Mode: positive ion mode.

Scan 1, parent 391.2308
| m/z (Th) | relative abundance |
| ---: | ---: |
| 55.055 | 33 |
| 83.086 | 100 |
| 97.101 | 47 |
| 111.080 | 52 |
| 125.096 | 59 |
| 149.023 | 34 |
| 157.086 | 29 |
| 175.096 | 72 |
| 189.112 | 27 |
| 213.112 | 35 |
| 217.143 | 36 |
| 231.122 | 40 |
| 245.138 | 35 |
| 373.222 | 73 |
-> Ion formula probably C19H35O8+. tR 174 s.
Peak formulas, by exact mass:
  m/z 55.055 C4H7+
  m/z 83.086 C6H11+
  m/z 97.101 C7H13+
  m/z 111.080 C7H11O+
  m/z 125.096 C8H13O+
  m/z 149.023 C8H5O3+
  m/z 157.086 C8H13O3+
  m/z 175.096 C8H15O4+
  m/z 189.112 C9H17O4+
  m/z 213.112 C11H17O4+
  m/z 217.143 C11H21O4+
  m/z 231.122 C11H19O5+
  m/z 245.138 C12H21O5+
  m/z 373.222 C19H33O7+

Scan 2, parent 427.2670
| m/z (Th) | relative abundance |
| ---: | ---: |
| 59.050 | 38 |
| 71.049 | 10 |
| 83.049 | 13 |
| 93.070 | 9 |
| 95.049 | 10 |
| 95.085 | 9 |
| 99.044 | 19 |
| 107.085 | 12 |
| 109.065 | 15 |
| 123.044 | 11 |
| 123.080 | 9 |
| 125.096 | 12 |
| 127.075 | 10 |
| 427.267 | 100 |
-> By mass alone: 127.075 C7H11O2+, 125.096 C8H13O+, 123.080 C8H11O+, 123.044 C7H7O2+, 109.065 C7H9O+, 107.085 C8H11+, 99.044 C5H7O2+, 95.085 C7H11+, 95.049 C6H7O+, 93.070 C7H9+, 83.049 C5H7O+, 71.049 C4H7O+, 59.050 C3H7O+. Formula candidates: C23H39O7+ 0.21. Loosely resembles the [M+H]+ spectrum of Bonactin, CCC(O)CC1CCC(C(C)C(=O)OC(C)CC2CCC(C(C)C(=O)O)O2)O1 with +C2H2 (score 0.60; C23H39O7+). tR 176 s.

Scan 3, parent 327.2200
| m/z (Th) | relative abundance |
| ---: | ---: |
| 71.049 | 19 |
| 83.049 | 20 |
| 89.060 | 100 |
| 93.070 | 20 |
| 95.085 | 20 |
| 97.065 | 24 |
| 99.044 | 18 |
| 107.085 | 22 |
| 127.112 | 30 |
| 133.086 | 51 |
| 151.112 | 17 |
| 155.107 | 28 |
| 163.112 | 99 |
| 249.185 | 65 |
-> By mass alone: 163.112 C11H15O+, 151.112 C10H15O+, 127.112 C8H15O+, 107.085 C8H11+, 99.044 C5H7O2+, 97.065 C6H9O+, 95.085 C7H11+, 93.070 C7H9+, 89.060 C4H9O2+, 83.049 C5H7O+, 71.049 C4H7O+. Possible markers: 89.060 (polyethylene glycol unit). tR 176 s.

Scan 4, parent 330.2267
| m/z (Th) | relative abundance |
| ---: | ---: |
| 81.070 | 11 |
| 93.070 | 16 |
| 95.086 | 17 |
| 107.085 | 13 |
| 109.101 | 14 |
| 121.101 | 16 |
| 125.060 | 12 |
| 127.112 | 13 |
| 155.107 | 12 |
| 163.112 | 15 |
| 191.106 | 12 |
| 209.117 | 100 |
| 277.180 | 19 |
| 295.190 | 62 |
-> Ion C17H32NO5+, likely [M+NH4]+ of C17H28O5; structure open. Confidence 0.97. tR 176 s.
Peak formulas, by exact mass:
  m/z 81.070 C6H9+
  m/z 93.070 C7H9+
  m/z 95.086 C7H11+
  m/z 107.085 C8H11+
  m/z 109.101 C8H13+
  m/z 121.101 C9H13+
  m/z 125.060 C7H9O2+
  m/z 127.112 C8H15O+
  m/z 155.107 C9H15O2+
  m/z 163.112 C11H15O+
  m/z 277.180 C17H25O3+
  m/z 295.190 C17H27O4+

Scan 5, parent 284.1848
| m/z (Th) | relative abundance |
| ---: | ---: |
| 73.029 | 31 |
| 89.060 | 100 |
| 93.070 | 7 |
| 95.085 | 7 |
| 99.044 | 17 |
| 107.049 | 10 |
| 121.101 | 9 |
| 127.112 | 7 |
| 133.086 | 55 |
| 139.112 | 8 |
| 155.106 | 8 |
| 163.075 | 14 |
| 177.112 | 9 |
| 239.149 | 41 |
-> Ion formula probably C15H26NO4+. A better scan would help confirm this. Confidence 0.81. tR 179 s.
Peak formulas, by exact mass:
  m/z 73.029 C3H5O2+
  m/z 93.070 C7H9+
  m/z 95.085 C7H11+
  m/z 99.044 C5H7O2+
  m/z 107.049 C7H7O+
  m/z 121.101 C9H13+
  m/z 127.112 C8H15O+
  m/z 139.112 C9H15O+
  m/z 155.106 C9H15O2+

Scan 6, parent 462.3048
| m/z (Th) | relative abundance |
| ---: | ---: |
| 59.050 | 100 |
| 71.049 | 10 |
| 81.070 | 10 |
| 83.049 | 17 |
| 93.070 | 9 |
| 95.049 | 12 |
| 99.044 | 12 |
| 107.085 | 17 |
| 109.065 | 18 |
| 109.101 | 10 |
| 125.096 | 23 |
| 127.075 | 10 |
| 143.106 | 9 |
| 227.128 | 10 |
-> Ion C23H44NO8+, likely [M+NH4]+ of C23H40O8; structure open. Confidence 0.76. tR 179 s.
Peak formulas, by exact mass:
  m/z 59.050 C3H7O+
  m/z 71.049 C4H7O+
  m/z 81.070 C6H9+
  m/z 83.049 C5H7O+
  m/z 93.070 C7H9+
  m/z 95.049 C6H7O+
  m/z 99.044 C5H7O2+
  m/z 107.085 C8H11+
  m/z 109.065 C7H9O+
  m/z 109.101 C8H13+
  m/z 125.096 C8H13O+
  m/z 127.075 C7H11O2+
  m/z 143.106 C8H15O2+
  m/z 227.128 C12H19O4+

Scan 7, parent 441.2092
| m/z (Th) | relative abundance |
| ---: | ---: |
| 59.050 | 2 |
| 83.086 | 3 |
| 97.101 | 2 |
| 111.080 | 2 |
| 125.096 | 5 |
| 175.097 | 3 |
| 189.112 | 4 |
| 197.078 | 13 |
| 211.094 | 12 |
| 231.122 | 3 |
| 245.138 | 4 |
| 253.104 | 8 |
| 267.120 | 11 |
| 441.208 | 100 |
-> Ion formula probably C20H34NaO9+. tR 180 s.
Peak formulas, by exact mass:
  m/z 59.050 C3H7O+
  m/z 83.086 C6H11+
  m/z 97.101 C7H13+
  m/z 111.080 C7H11O+
  m/z 125.096 C8H13O+
  m/z 175.097 C8H15O4+
  m/z 189.112 C9H17O4+
  m/z 197.078 C8H14NaO4+
  m/z 211.094 C9H16NaO4+
  m/z 231.122 C11H19O5+
  m/z 245.138 C12H21O5+
  m/z 253.104 C11H18NaO5+
  m/z 267.120 C12H20NaO5+
  m/z 441.208 C20H34NaO9+ (precursor)

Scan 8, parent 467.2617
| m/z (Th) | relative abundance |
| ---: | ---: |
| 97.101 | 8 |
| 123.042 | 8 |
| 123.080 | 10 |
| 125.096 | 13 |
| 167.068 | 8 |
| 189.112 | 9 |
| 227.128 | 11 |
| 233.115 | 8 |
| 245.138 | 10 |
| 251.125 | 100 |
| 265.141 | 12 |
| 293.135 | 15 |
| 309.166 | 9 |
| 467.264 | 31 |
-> Ion formula probably C23H40NaO8+. This spectrum alone may not be enough to confirm it. Confidence 0.61. tR 181 s.
Peak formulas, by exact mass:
  m/z 97.101 C7H13+
  m/z 123.042 C5H8NaO2+
  m/z 123.080 C8H11O+
  m/z 125.096 C8H13O+
  m/z 167.068 C7H12NaO3+
  m/z 189.112 C9H17O4+
  m/z 227.128 C12H19O4+
  m/z 233.115 C12H18NaO3+
  m/z 245.138 C12H21O5+
  m/z 251.125 C12H20NaO4+
  m/z 265.141 C13H22NaO4+
  m/z 293.135 C14H22NaO5+
  m/z 309.166 C15H26NaO5+
  m/z 467.264 C23H40NaO8+ (precursor)

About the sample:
Source given for the study: environmental samples
Acquired on: Q Exactive
Preparation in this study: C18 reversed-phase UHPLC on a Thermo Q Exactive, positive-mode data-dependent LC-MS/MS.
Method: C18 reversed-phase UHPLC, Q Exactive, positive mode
Dataset: EMP 500 Metabolomics
MassIVE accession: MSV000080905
